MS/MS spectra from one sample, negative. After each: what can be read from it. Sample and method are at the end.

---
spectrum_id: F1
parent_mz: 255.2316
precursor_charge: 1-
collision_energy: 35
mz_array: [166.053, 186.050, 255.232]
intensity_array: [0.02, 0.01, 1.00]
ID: Ion formula C16H31O2-; adduct and structure open. A better scan would help confirm this. Retention 54 s.

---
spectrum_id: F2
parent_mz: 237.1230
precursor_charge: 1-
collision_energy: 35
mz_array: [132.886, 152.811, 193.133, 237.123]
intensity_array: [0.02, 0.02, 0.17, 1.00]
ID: Ion formula C12H17N2O3-; adduct and structure open. A better scan would help confirm this. Retention 61 s.

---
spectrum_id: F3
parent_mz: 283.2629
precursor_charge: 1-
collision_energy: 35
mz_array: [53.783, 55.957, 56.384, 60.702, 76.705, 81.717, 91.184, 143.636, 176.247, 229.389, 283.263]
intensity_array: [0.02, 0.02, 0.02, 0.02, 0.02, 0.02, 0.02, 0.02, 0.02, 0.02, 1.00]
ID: Ion formula C18H35O2-; adduct and structure open. A better scan would help confirm this. Retention 64 s.

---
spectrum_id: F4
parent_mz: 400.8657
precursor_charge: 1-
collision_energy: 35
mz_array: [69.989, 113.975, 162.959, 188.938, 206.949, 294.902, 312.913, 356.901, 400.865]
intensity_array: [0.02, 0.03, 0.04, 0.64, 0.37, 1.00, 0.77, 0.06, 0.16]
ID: Likely inorganic or metal-containing ion. Confidence 0.80. Retention 68 s.

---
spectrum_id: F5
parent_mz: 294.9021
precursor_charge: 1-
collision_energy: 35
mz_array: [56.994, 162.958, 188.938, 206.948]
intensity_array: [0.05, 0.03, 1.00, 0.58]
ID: Likely inorganic or metal-containing ion. Confidence 0.80. Retention 71 s.

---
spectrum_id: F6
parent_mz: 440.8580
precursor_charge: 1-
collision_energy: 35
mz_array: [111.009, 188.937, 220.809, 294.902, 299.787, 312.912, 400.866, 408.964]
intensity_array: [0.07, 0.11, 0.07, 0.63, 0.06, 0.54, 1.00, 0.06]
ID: Likely inorganic or metal-containing ion. Confidence 0.80. Retention 72 s.

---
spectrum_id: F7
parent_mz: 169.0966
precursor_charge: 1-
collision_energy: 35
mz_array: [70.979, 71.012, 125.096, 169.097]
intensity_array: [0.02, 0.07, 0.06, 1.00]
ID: Ion formula C8H13N2O2-; adduct and structure open. A better scan would help confirm this. Retention 81 s.

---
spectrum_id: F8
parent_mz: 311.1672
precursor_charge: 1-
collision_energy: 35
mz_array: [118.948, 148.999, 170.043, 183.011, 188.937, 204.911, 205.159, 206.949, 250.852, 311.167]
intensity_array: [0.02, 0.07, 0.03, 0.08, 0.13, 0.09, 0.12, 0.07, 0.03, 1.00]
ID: Ion C17H27O3S-, likely [M-H]- of C17H28O3S; structure open. Retention 88 s.

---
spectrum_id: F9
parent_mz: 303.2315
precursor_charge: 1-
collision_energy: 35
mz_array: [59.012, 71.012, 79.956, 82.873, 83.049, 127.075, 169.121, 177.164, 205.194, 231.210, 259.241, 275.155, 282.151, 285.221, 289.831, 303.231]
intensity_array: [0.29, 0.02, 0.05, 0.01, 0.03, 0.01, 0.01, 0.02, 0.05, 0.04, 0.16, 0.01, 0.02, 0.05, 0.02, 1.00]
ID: Ion formula C20H31O2-; adduct and structure open. A better scan would help confirm this. Retention 92 s.

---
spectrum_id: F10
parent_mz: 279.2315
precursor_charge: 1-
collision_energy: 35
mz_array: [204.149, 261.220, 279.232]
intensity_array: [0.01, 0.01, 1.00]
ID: Ion formula C18H31O2-; adduct and structure open. A better scan would help confirm this. Retention 98 s.

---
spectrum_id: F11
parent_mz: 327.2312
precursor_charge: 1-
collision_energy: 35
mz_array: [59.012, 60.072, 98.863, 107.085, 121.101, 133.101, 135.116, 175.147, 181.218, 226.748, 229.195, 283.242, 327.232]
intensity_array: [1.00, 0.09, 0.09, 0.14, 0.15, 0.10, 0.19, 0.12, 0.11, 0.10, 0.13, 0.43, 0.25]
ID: Ion formula C22H31O2-; adduct and structure open. A better scan would help confirm this. Retention 98 s.

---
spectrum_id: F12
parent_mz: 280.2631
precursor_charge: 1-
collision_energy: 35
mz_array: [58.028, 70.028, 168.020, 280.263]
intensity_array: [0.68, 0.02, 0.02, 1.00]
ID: Ion C18H34NO-, likely [M-H]- of C18H35NO; structure open. Retention 104 s.

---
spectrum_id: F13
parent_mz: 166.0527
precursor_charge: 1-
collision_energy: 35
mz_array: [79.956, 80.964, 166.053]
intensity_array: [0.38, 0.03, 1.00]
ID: Likely inorganic or metal-containing ion. A better scan would help confirm this. Confidence 0.78. Retention 104 s.

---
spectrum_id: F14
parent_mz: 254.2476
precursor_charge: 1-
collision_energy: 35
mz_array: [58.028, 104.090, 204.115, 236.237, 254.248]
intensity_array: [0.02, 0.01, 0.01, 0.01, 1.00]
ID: Ion formula C16H32NO-; adduct and structure open. A better scan would help confirm this. Retention 107 s.

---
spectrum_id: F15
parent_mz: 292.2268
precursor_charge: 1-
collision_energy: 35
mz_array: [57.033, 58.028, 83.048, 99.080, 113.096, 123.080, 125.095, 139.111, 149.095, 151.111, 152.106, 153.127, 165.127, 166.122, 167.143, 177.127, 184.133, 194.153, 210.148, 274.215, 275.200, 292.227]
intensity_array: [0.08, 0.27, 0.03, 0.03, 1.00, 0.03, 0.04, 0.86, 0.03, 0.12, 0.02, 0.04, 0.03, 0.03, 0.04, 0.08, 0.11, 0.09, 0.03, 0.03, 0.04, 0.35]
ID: Ion formula C18H30NO2-; adduct and structure open. Some main peaks are unassigned, so the spectrum may be mixed. Retention 107 s.

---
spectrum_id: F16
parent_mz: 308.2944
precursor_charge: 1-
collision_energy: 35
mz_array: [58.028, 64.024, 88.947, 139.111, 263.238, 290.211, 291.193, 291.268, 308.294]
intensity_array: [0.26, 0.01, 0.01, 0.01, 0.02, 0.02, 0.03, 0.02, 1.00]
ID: Best ion formula, uncertain: C20H38NO-. Retention 107 s.

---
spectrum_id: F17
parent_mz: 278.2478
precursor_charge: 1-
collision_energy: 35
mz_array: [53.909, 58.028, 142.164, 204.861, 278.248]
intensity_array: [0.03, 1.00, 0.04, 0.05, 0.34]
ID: Best ion formula, uncertain: C18H32NO-. Retention 109 s.

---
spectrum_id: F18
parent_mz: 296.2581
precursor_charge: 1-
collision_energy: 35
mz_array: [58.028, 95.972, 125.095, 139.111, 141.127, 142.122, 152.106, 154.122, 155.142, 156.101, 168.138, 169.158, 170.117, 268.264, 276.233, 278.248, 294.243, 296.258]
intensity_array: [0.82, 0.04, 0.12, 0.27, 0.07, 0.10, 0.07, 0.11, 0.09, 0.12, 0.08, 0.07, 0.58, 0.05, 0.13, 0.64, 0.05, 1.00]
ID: Ion formula C18H34NO2-; adduct and structure open. Retention 110 s.

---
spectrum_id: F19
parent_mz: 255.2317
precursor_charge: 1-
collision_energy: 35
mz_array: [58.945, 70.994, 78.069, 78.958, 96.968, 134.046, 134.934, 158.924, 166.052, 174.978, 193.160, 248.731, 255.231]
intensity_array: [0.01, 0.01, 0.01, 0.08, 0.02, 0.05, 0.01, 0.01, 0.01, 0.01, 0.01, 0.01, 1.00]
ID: Ion C16H31O2-, likely [M-H]- of C16H32O2; structure open. Retention 125 s.

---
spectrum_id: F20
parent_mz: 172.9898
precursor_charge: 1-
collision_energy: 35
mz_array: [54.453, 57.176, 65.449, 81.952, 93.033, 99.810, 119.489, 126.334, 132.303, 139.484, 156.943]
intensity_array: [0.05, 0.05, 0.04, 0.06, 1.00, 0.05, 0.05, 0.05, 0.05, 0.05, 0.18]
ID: Ion formula C6H5O4S-; adduct and structure open. A better scan would help confirm this. Some main peaks are unassigned, so the spectrum may be mixed. Retention 128 s.

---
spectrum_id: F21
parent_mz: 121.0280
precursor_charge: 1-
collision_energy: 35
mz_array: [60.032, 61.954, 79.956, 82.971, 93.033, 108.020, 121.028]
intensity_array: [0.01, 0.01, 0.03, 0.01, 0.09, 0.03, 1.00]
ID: Losses from the precursor: CO to 93.033. Small ions: 108.020 C4H2N3O-. Retention 131 s.

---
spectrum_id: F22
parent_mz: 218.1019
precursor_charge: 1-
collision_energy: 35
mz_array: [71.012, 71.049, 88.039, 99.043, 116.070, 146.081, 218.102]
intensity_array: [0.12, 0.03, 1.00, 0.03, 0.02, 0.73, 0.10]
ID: C9H17NO5, seen as [M-H]-; assigned to pantothenic acid, CC(C)(CO)C(O)C(=O)NCCC(=O)O. Retention 134 s.

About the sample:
Organism or sample type: Mus musculus
MS platform: Thermo Q Exactive Orbitrap
Method: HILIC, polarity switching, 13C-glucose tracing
Genotype: Akita (diabetic dam)
Material: placenta
Run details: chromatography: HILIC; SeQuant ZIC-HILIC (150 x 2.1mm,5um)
Data set: Atlas of fetal metabolism during mid-to-late gestation and diabetic pregnancy. Dynamic Labelling experiment.
Accession: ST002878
